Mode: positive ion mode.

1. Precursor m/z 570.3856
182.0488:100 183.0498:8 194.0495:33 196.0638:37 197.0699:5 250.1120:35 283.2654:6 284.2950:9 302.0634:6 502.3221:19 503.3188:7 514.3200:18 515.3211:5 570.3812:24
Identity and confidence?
Neutral losses: C4H8 to 514.3200, C5H8 to 502.3221. It comes off at 799 s.

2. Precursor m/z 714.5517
233.2257:4 245.2295:4 250.2523:13[C17H32N+] 251.2580:3 262.2525:100[C18H32N+] 263.2573:18 272.2589:5[C16H34NO2+] 280.2624:12[C18H34NO+] 504.4776:3 516.4778:14[C34H62NO2+] 517.4808:5 518.4893:4 534.4884:8[C34H64NO3+] 535.4918:4
Annotation?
Likely formula C40H75NO9 ([M+H]+, ion C40H76NO9+). Likely class: Sphingolipids. It comes off at 803 s.

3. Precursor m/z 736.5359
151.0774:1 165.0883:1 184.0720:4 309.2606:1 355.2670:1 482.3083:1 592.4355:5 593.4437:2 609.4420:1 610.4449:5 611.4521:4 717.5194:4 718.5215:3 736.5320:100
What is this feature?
Neutral losses: H2O to 718.5215. It comes off at 803 s.

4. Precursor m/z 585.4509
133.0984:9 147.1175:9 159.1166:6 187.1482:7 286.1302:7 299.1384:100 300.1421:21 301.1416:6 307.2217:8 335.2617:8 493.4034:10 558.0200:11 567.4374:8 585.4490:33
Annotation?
The ion is C37H61O5+. A better scan would help confirm this. Much of the strong signal is not assigned to this ion. It comes off at 804 s.

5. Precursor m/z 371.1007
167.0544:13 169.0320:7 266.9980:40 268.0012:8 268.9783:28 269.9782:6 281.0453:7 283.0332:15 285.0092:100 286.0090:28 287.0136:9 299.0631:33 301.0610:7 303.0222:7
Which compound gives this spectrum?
Likely siloxane background ion. It comes off at 814 s.

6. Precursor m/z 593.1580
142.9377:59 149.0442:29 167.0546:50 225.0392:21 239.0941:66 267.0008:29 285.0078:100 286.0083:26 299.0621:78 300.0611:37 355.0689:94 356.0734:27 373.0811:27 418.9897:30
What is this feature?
Likely siloxane background ion. It comes off at 815 s.

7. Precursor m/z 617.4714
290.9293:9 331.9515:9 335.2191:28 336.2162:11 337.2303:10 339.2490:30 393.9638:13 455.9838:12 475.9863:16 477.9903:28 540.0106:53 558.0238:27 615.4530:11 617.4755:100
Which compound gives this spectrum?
Tentative composition C36H66NaO6+. A better scan would help confirm this. Much of the strong signal is not assigned to this ion. It comes off at 824 s.

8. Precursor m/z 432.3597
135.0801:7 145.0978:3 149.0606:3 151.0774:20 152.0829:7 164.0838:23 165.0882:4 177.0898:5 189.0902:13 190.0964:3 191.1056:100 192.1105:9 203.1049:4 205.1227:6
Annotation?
Tentative formulas, best first: C24H51NO3P+ 0.21; C26H46N3O2+ 0.16. It comes off at 825 s.

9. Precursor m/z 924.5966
253.1023:3[C20H13+] 325.0036:3 532.3029:7[C26H47NO8P+] 533.3043:4 534.3099:2[C30H47O6P+•] 922.0120:11 922.5840:3 924.5960:100[C50H87NO12P+ (precursor)]
What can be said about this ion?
Tentative composition C50H87NO12P+. A better scan would help confirm this. It comes off at 825 s.
Chance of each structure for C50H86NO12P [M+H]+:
  PC(DiMe(11,5)/PGE2), CCCCCc1oc(CCCCCCCCCCC(=O)OCC(COP(=O)([O-])OCC[N+](C)(C)C)OC(=O)CCCC=CCC2C(=O)CC(O)C2C=CC(O)CCCCC)c(C)c1C 0.14
  CCCCCC=CCC=CCC=CCC=CCCCCCC(=O)OC(COC(=O)CCCC=CCC1C(O)CC(O)OC1C=CC(O)CCCCC)COP(=O)([O-])OCC[N+](C)(C)C 0.05
  CCCCCC=CCC=CCC=CCC=CCCCCCC(=O)OCC(COP(=O)([O-])OCC[N+](C)(C)C)OC(=O)CCCC=CCC1C(O)CC(O)OC1C=CC(O)CCCCC 0.03
  other 0.78

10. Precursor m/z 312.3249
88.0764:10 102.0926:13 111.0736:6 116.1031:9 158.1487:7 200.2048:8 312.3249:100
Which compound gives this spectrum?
Tentative composition C20H42NO+. A better scan would help confirm this. It comes off at 827 s.

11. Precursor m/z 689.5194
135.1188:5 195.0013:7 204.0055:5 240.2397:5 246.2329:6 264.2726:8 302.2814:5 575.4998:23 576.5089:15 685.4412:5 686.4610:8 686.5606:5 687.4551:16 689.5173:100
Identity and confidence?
Tentative composition C37H74N2O7P+. A better scan would help confirm this. It comes off at 829 s.

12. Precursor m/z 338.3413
93.0691:30[C7H9+] 95.0862:51[C7H11+] 97.0653:44[C6H9O+] 97.1026:36 107.0851:100[C8H11+] 109.0997:34 111.0802:48[C7H11O+] 114.0909:31[C6H12NO+] 121.1011:72[C9H13+] 135.1158:67[C10H15+] 149.1340:27 296.3317:36[C20H42N+] 303.3005:32 338.3417:49[C22H44NO+ (precursor)]
Identity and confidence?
Likely formula C22H43NO ([M+H]+, ion C22H44NO+). Likely class: Fatty Acyls. It comes off at 836 s.

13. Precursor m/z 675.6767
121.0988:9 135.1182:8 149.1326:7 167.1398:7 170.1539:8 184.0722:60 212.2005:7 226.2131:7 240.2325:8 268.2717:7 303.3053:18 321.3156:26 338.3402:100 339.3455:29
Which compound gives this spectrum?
The ion at 338.3402 would be the monomer if this is a proton-bound dimer. Low-mass fragments fit 149.1326 C11H17+. It comes off at 837 s.

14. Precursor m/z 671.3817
184.0694:7 280.2632:7[C18H34NO+] 286.0264:18 288.0200:8 308.2937:100[C20H38NO+] 309.2965:20 318.0518:16 321.2331:3 346.0808:9[C18H17ClNO4+] 364.0904:17[C25H15ClN+] 366.0920:4 573.5082:3 669.4705:3 671.3776:10[C38H56ClN2O6+ (precursor)]
What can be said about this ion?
Tentative composition C38H56ClN2O6+. It comes off at 842 s.
Chance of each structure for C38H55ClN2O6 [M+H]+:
  CCCCCCCCC=CCCCCCCCC(=O)NCCOCc1nc(C)c(C(=O)OC)c(-c2ccccc2Cl)c1C(=O)OCC (in silico) 0.21
  other 0.79

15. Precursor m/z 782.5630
146.9839:5[C4H4O4P+] 184.0728:100[C5H15NO4P+] 185.0756:4 215.1766:2 225.1602:2 337.2724:3 339.2636:6[C17H40O4P+] 340.2726:2 368.1901:2 382.2008:3 464.2838:24 465.2869:11 597.4833:3 780.5457:3
Annotation?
Tentatively the lipid PC 36:4 (C44H80NO8P, [M+H]+). A better scan would help confirm this. It comes off at 851 s.

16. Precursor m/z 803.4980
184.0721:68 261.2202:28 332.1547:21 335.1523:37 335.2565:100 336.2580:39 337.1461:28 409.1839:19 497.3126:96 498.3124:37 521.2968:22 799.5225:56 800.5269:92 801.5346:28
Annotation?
Not annotated. It comes off at 859 s.

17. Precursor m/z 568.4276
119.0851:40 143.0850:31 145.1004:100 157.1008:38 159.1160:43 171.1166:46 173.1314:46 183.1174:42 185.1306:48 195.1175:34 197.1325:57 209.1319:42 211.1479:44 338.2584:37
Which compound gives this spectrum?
Tentative composition C40H55O2+. The selected precursor is its M+1 isotope peak. It comes off at 863 s.

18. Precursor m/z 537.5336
256.2621:7[C16H34NO+] 267.1269:2 281.2925:10[C18H37N2+] 282.2357:3 282.2781:100[C18H36NO+] 283.2814:21 284.2851:3 299.3035:14[C18H39N2O+] 300.3141:5 311.2945:5[C20H39O2+] 535.2722:3
What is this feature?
Tentatively N-[2-(hexadecanoylamino)ethyl]hexadecanamide, CCCCCCCCCCCCCCCC(=O)NCCNC(=O)CCCCCCCCCCCCCCC or a related isomer (C34H68N2O2, [M+H]+). Likely class: Fatty Acyls. It comes off at 864 s.
Chance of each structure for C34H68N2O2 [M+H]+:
  N-[2-(hexadecanoylamino)ethyl]hexadecanamide, CCCCCCCCCCCCCCCC(=O)NCCNC(=O)CCCCCCCCCCCCCCC 0.39
  other 0.61

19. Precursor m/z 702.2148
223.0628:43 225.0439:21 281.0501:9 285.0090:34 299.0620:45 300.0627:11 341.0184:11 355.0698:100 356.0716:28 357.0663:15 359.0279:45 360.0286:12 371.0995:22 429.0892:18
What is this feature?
Likely siloxane background ion. It comes off at 884 s.

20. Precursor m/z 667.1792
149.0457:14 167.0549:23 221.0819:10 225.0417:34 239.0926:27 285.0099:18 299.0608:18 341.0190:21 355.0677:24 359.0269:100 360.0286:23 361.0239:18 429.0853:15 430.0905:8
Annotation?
Likely siloxane background ion. It comes off at 884 s.

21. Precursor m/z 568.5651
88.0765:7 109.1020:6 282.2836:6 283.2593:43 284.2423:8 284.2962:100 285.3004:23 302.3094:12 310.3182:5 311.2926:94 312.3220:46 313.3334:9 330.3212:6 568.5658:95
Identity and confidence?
Low-mass fragments fit 109.1020 C8H13+, 88.0765 C4H10NO+. It comes off at 889 s.

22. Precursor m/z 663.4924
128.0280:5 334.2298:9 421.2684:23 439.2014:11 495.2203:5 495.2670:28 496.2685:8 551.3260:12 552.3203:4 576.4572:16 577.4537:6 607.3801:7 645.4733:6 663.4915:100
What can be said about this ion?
Tentative composition C36H68N2NaO7+. It comes off at 896 s.

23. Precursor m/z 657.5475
109.0996:6 145.1016:11[C11H13+] 163.1460:15 189.1658:6 195.1344:9 201.1609:12 215.1824:9 247.2402:13[C18H31+] 249.1802:8 261.1836:10[C17H25O2+] 357.2775:100[C24H37O2+] 358.2811:18 359.2888:6 655.4958:6
Best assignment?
Likely formula C42H72O5 ([M+H]+, ion C42H73O5+). A better scan would help confirm this. It comes off at 896 s.
Chance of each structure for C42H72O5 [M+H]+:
  CCCCCCCCC=CCCCCCCCC(=O)OC1CCC2(C)C(CCC3C2CC(O)C2(C)C(C(C)CCC(=O)O)CCC32)C1 0.13
  CCCCCCCCC=CCCCCCCCC(=O)OC1CCC2(C)C(C1)CC(O)C1C2CCC2(C)C(C(C)CCC(=O)O)CCC12 (in silico) 0.09
  CCCCCCCCC=CCCCCCCCC(=O)OC1CC2CC(O)CCC2(C)C2CCC3(C)C(C(C)CCC(=O)O)CCC3C12 0.04
  other 0.74

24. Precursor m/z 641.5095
106.0498:15[C3H8NO3+] 145.0598:40[C5H9N2O3+] 163.0699:18[C5H11N2O4+] 219.2133:8 237.2215:100[C16H29O+] 238.2253:10 266.2480:58[C17H32NO+] 267.2517:12 294.2391:44 295.2440:18 312.2549:14 381.2729:26[C21H37N2O4+] 382.2771:9 399.2879:11
Identity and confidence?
Likely formula C36H68N2O7 ([M+H]+, ion C36H69N2O7+). Likely class: Carboxylic acids and derivatives. It comes off at 897 s.
Chance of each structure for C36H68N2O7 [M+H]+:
  Topostin D (D640), CCCCCCCCCCCCCC(CC(=O)NCC(=O)NC(CO)C(=O)O)OC(=O)CCCCCCCCCCCC(C)C 0.21
  CC(C)CCCCCCCCCCCC(=O)OC(CCCCCCCCCCC(C)C)CC(=O)NCC(=O)NC(CO)C(=O)O 0.20
  NAGlySer 15:0/16:0, CCCCCCCCCCCCCCC(=O)OC(CCCCCCCC)CCCCCCC(=O)NCC(=O)NC(CO)C(=O)O 0.13
  other 0.46

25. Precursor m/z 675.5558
147.1160:9[C11H15+] 184.0734:15[C9H12O4+•] 215.1791:12[C16H23+] 247.1692:9[C16H23O2+] 247.2498:10 309.2605:19 321.2523:9 337.2521:10[C24H33O+] 355.2606:37[C24H35O2+] 357.2767:100[C24H37O2+] 358.2790:22 377.2674:12[C23H37O4+] 673.4919:13 673.5287:11
Which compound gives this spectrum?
Tentative composition C42H75O6+. A better scan would help confirm this. It comes off at 898 s.

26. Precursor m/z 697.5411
121.1014:7[C9H13+] 133.1004:6[C10H13+] 149.0943:6[C8H14NaO+] 313.2247:6 323.2549:47[C18H36NaO3+] 397.2651:19 398.2784:11[C24H39NaO3+•] 401.2781:11 402.2660:7 415.2459:11[C23H36NaO5+] 419.2783:6 587.4679:6 695.5258:45 697.5399:100[C42H74NaO6+ (precursor)]
Which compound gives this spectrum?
Likely formula C42H74O6 ([M+Na]+, ion C42H74NaO6+). Likely class: Steroids and steroid derivatives. A better scan would help confirm this. It comes off at 898 s.
Chance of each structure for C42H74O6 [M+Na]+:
  CCCCCCC(O)CCCCCCCCCCC(=O)OC1CCC2(C)C(CCC3C2CC(O)C2(C)C(C(C)CCC(=O)O)CCC32)C1 (in silico) 0.10
  CCCCCCC(O)CCCCCCCCCCC(=O)OC1CCC2(C)C(C1)CC(O)C1C2CCC2(C)C(C(C)CCC(=O)O)CCC12 (in silico) 0.03
  other 0.87

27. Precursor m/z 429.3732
137.0970:13[C9H13O+] 149.0967:18[C10H13O+] 163.1097:13 165.0906:100[C10H13O2+] 166.0947:8 177.0906:28[C11H13O2+] 178.0961:8 187.1111:7[C13H15O+] 191.1060:25[C12H15O2+] 203.1018:8 205.1198:27 219.1363:8[C14H19O2+] 233.1534:8[C15H21O2+] 429.3716:11[C29H49O2+ (precursor)]
Which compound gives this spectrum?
Likely formula C29H48O2 ([M+H]+, ion C29H49O2+). Likely class: Prenol lipids. It comes off at 916 s.
Chance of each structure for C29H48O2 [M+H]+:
  C=C(C)CCCC(C)CCCC(C)CCCC1(C)CCc2c(C)c(O)c(C)c(C)c2O1 0.30
  C=C(C)C(CCC(C)CCCC(C)C)CCC1(C)CCc2c(C)c(O)c(C)c(C)c2O1 0.03
  other 0.67

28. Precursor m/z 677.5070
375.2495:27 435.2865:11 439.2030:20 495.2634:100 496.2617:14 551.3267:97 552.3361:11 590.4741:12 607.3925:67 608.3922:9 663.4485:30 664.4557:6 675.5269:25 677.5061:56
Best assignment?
The ion is C37H70N2NaO7+. This ion alone may not settle the call. Much of the strong signal is not assigned to this ion. It comes off at 916 s.

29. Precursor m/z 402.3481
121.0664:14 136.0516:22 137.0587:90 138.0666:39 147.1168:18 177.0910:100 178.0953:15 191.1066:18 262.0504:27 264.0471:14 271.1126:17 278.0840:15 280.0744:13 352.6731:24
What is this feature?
Low-mass fragments fit 147.1168 C11H15+. It comes off at 919 s.

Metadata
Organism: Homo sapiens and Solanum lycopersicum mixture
Acquired on: maXis
Study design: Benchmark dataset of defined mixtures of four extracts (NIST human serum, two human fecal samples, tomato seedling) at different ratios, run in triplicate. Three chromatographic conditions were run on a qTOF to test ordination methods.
Run details: material: mixture of human serum (NIST SRM 1950), human fecal extracts and tomato seedling extract; serum percent: 20; extract: 70/30 methanol/water, SPE Oasis HLB
Project: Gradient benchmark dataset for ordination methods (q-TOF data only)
